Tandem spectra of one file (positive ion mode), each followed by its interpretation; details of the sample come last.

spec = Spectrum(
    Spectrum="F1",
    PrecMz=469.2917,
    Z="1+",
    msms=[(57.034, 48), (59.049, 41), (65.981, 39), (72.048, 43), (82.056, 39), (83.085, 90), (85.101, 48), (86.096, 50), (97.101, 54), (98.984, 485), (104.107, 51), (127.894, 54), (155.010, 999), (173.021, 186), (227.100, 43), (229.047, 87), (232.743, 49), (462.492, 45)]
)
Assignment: Probably LPG O-16:1, C22H45O8P, as [M+H]+. Estimated probability 0.89. Retention 397 s.
Fragment ions: 229.047 C6H14O7P+ | 173.021 C3H10O6P+ | 155.010 C3H8O5P+ | 98.984 H4O4P+ | 97.101 C7H13+ | 85.101 C6H13+ | 83.085 C6H11+ | 59.049 C3H7O+ | 57.034 C3H5O+

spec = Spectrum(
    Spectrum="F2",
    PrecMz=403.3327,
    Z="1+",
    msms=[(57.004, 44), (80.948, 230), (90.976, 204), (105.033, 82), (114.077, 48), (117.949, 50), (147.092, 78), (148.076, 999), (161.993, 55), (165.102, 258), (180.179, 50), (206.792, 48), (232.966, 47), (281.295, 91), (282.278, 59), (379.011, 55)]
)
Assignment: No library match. Tentative formulas, best first: C25H43N2O2+ 0.19. Fragments with one fitting formula: 147.092 C9H11N2+. Retention 475 s.

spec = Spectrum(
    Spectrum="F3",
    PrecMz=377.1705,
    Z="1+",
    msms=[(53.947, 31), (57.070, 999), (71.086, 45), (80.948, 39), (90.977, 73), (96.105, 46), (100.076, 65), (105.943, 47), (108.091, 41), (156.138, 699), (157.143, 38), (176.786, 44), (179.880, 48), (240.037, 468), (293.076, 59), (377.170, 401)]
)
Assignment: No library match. Tentative formulas, best first: C19H25N2O6+ 0.63. The first would be C19H24N2O6 as [M+H]+. Assuming C19H25N2O6+: main product ions: 293.076 C13H13N2O6+, 156.138 C9H18NO+, 100.076 C5H10NO+, 71.086 C5H11+, 57.070 C4H9+. Retention 523 s.

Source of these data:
Organism: Mus musculus
Acquired on: Q Exactive
Preparation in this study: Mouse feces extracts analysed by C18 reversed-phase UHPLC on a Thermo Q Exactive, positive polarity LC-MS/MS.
Genotype: wild type
Material: feces
Medium: normal chow diet
Data set: SEED - Fpr1
Accession: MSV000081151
